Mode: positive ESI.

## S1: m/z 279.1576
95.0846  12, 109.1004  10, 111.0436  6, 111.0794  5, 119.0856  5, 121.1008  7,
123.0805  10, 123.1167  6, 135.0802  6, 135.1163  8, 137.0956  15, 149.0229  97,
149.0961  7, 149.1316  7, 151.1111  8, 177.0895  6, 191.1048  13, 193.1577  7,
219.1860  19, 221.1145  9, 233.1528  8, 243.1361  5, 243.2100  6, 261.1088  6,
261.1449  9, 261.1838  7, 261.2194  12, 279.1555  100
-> Peaks explained: 149.0229 C8H5O3+, 137.0956 C9H13O+, 95.0846 C7H11+. Likely formula C16H22O4 ([M+H]+, ion C16H23O4+). Estimated probability 0.84. Elutes at 22.5 min.
Candidates for C16H22O4 [M+H]+, with the chance of each: Dibutyl phthalate, CCCCOC(=O)c1ccccc1C(=O)OCCCC 0.16; Octyl hydrogen phthalate, CCCCCCCCOC(=O)c1ccccc1C(=O)O 0.05; bis(prop-1-ynyl) decanedioate, CC#COC(=O)CCCCCCCCC(=O)OC#CC 0.03; something else 0.76

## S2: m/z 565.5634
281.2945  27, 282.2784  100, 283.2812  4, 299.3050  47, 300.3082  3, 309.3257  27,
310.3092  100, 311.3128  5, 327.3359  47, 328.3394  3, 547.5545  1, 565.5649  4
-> Peaks explained: 327.3359 C20H43N2O+, 310.3092 C20H40NO+, 309.3257 C20H41N2+, 299.3050 C18H39N2O+, 282.2784 C18H36NO+, 281.2945 C18H37N2+. [M+H]+ of C36H72N2O2; probably N-[2-(hexadecanoylamino)ethyl]octadecanamide, CCCCCCCCCCCCCCCCCC(=O)NCCNC(=O)CCCCCCCCCCCCCCC or a near isomer. Likely class: Fatty Acyls. Estimated probability 0.73. Elutes at 22.7 min.
Candidates for C36H72N2O2 [M+H]+, with the chance of each: N-[2-(hexadecanoylamino)ethyl]octadecanamide, CCCCCCCCCCCCCCCCCC(=O)NCCNC(=O)CCCCCCCCCCCCCCC 0.73; something else 0.27

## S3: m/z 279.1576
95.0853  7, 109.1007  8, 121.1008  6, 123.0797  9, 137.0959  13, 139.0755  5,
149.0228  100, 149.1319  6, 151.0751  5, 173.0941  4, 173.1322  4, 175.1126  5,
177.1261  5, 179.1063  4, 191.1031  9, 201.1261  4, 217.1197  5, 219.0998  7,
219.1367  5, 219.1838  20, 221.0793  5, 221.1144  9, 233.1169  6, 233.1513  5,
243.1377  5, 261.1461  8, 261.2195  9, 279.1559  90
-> Fragment formulas: 219.0998 C13H15O3+, 149.0228 C8H5O3+, 137.0959 C9H13O+, 123.0797 C8H11O+, 109.1007 C8H13+, 95.0853 C7H11+. Likely formula C16H22O4 ([M+H]+, ion C16H23O4+). Estimated probability 1.00. Elutes at 22.8 min.
Candidates for C16H22O4 [M+H]+, with the chance of each: Dibutyl phthalate, CCCCOC(=O)c1ccccc1C(=O)OCCCC 0.20; Octyl hydrogen phthalate, CCCCCCCCOC(=O)c1ccccc1C(=O)O 0.06; Diisobutyl phthalate, CC(C)COC(=O)c1ccccc1C(=O)OCC(C)C 0.04; MEHP, CCCCC(CC)COC(=O)c1ccccc1C(=O)O 0.03; something else 0.67

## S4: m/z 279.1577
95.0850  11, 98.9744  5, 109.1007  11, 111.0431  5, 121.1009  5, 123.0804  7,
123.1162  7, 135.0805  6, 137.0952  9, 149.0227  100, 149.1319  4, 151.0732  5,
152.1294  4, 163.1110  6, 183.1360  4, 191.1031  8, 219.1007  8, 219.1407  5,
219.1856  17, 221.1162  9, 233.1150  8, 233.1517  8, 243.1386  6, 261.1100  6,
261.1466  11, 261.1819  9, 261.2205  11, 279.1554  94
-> Losses from the precursor: H2O to 261.1466. Assigned ions: 149.0227 C8H5O3+, 95.0850 C7H11+. Likely formula C16H22O4 ([M+H]+, ion C16H23O4+). Estimated probability 1.00. Elutes at 23.1 min.
Candidates for C16H22O4 [M+H]+, with the chance of each: Dibutyl phthalate, CCCCOC(=O)c1ccccc1C(=O)OCCCC 0.29; Diisobutyl phthalate, CC(C)COC(=O)c1ccccc1C(=O)OCC(C)C 0.03; something else 0.68

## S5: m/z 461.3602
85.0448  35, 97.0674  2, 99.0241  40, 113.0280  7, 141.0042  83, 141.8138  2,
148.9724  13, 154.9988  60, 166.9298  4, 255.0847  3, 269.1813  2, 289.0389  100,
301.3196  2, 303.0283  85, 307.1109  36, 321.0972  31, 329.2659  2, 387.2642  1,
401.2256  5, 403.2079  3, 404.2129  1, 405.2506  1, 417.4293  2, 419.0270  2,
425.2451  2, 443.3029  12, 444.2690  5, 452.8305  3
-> Best ion formula, uncertain: C29H49O4+. A better scan would help confirm this. Much of the strong signal is not assigned to this ion. Elutes at 21.9 min.

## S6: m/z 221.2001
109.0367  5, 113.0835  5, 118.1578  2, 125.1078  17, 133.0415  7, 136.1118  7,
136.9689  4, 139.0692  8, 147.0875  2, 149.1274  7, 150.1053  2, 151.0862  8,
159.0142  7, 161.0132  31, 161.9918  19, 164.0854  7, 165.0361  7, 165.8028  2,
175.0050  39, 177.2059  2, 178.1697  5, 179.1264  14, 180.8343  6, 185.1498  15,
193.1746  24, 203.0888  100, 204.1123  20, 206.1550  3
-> Fragments with one fitting formula: 136.1118 C9H14N+, 125.1078 C7H13N2+. Formula: undetermined. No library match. Elutes at 22.9 min.

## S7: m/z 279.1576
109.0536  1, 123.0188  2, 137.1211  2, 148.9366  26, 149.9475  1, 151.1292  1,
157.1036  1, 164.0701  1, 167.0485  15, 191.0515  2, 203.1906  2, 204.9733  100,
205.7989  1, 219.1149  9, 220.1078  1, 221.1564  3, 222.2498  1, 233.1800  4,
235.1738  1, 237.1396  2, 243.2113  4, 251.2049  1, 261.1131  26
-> Ion formula C16H23O4+; adduct and structure open. A better scan would help confirm this. Much of the strong signal is not assigned to this ion. Elutes at 22.8 min.

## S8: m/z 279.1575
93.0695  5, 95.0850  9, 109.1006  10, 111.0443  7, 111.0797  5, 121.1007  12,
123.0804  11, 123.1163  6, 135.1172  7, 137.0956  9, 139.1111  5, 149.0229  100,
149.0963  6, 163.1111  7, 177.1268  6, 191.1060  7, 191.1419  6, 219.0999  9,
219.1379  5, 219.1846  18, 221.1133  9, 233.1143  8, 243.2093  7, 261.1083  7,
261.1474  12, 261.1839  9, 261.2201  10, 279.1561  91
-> Losses from the precursor: H2O to 261.1474. Assigned ions: 261.1474 C16H21O3+, 149.0229 C8H5O3+, 121.1007 C9H13+. Likely formula C16H22O4 ([M+H]+, ion C16H23O4+). Likely class: Benzene and substituted derivatives. Estimated probability 0.90. Elutes at 23.3 min.

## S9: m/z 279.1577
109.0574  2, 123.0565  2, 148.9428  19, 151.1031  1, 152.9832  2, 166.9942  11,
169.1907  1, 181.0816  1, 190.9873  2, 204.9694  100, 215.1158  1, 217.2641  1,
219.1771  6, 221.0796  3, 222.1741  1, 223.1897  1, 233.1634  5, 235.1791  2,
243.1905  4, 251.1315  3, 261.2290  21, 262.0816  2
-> Ion formula C16H23O4+; adduct and structure open. A better scan would help confirm this. Much of the strong signal is not assigned to this ion. Elutes at 23.1 min.

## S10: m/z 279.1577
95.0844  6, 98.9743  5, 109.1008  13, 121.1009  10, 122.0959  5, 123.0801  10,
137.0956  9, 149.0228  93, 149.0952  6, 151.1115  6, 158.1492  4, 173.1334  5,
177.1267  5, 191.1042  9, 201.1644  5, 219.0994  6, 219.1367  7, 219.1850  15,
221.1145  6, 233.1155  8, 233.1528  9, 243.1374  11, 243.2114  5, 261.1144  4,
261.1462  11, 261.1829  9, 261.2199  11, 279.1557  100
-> Losses from the precursor: H2O to 261.1462, 2 H2O to 243.1374, CH2O2 to 233.1528. Fragment formulas: 149.0228 C8H5O3+, 109.1008 C8H13+. Likely formula C16H22O4 ([M+H]+, ion C16H23O4+). Estimated probability 0.85. Elutes at 21.9 min.
Candidates for C16H22O4 [M+H]+, with the chance of each: Dibutyl phthalate, CCCCOC(=O)c1ccccc1C(=O)OCCCC 0.16; Octyl hydrogen phthalate, CCCCCCCCOC(=O)c1ccccc1C(=O)O 0.05; Diisobutyl phthalate, CC(C)COC(=O)c1ccccc1C(=O)OCC(C)C 0.03; CC(=O)OCc1c(C)c(C)c(C)c(C)c1COC(C)=O 0.03; bis(prop-1-ynyl) decanedioate, CC#COC(=O)CCCCCCCCC(=O)OC#CC 0.03; something else 0.70

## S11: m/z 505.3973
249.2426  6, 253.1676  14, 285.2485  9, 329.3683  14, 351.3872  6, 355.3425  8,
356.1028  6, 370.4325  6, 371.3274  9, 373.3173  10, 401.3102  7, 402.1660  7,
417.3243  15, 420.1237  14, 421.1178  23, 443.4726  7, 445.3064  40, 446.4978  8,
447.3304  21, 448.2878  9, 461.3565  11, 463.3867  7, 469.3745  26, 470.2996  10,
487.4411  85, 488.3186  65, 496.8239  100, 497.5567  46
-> Losses from the precursor: 2 H2O to 469.3745, C6H8O6 to 329.3683. Formula: undetermined. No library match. Elutes at 23.7 min.

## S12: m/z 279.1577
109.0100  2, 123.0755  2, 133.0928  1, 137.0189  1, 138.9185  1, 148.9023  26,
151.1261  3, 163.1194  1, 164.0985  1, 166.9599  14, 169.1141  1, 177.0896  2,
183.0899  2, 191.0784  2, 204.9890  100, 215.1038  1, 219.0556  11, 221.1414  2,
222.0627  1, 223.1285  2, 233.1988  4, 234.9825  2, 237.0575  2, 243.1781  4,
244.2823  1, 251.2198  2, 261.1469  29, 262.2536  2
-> Losses from the precursor: H2O to 261.1469. Ion formula C16H23O4+; adduct and structure open. A better scan would help confirm this. Much of the strong signal is not assigned to this ion. Elutes at 22.0 min.

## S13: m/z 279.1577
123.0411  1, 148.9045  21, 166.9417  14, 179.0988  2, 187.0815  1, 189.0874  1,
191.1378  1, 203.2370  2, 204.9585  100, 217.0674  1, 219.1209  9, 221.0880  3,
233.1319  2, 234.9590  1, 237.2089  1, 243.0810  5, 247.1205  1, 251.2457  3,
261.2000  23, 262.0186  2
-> Ion formula C16H23O4+; adduct and structure open. A better scan would help confirm this. Much of the strong signal is not assigned to this ion. Elutes at 23.5 min.

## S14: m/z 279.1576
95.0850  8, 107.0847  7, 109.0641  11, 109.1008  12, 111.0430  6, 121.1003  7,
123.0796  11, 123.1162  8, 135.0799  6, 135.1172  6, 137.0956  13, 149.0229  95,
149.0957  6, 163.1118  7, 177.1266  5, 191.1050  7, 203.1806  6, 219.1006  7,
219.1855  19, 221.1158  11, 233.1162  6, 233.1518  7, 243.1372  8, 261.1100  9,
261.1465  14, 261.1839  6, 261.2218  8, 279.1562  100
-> Losses from the precursor: H2O to 261.1465. Peaks explained: 261.1465 C16H21O3+, 149.0229 C8H5O3+, 137.0956 C9H13O+. Likely formula C16H22O4 ([M+H]+, ion C16H23O4+). Estimated probability 0.92. Elutes at 21.8 min.
Candidates for C16H22O4 [M+H]+, with the chance of each: Dibutyl phthalate, CCCCOC(=O)c1ccccc1C(=O)OCCCC 0.16; Octyl hydrogen phthalate, CCCCCCCCOC(=O)c1ccccc1C(=O)O 0.04; something else 0.80

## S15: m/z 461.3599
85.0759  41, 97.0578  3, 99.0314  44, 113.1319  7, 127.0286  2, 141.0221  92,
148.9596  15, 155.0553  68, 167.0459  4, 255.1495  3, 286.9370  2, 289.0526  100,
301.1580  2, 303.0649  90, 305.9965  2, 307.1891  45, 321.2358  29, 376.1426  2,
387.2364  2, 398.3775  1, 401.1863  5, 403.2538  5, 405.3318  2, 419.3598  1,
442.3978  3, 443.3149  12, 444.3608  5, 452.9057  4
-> Best ion formula, uncertain: C29H49O4+. A better scan would help confirm this. Much of the strong signal is not assigned to this ion. Elutes at 23.0 min.

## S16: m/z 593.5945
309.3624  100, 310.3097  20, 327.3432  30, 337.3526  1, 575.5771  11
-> Likely formula C38H76N2O2 ([M+H]+, ion C38H77N2O2+). Much of the strong signal is not assigned to this ion. Elutes at 23.8 min.

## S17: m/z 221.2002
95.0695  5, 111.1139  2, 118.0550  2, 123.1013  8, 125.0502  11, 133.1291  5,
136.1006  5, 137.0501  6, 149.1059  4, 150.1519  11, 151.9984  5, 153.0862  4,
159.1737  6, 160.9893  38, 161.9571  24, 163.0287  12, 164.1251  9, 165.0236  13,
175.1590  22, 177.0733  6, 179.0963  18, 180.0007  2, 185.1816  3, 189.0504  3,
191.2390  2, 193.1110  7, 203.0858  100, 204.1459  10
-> Losses from the precursor: C2H6O to 175.1590. Formula: undetermined. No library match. Elutes at 23.5 min.

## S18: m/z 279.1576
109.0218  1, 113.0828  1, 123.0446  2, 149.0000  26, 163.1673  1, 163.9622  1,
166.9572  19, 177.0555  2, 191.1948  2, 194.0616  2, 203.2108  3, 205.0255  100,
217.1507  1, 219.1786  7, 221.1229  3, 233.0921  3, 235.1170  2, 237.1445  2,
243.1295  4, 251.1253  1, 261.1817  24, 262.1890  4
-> Ion formula C16H23O4+; adduct and structure open. A better scan would help confirm this. Much of the strong signal is not assigned to this ion. Elutes at 22.2 min.

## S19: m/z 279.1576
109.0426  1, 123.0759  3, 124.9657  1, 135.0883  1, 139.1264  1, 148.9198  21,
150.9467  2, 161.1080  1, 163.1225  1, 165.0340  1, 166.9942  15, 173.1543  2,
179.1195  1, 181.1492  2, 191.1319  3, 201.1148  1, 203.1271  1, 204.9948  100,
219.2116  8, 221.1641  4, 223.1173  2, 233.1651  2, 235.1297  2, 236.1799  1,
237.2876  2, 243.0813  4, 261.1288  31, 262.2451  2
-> Ion formula C16H23O4+; adduct and structure open. A better scan would help confirm this. Much of the strong signal is not assigned to this ion. Elutes at 22.5 min.

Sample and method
MS platform: LTQ Velos ETD
Study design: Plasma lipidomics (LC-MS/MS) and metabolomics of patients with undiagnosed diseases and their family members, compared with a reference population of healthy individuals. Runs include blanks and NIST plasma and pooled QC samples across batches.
Run type: blank
Method: LC-MS/MS lipidomics, positive mode
Study: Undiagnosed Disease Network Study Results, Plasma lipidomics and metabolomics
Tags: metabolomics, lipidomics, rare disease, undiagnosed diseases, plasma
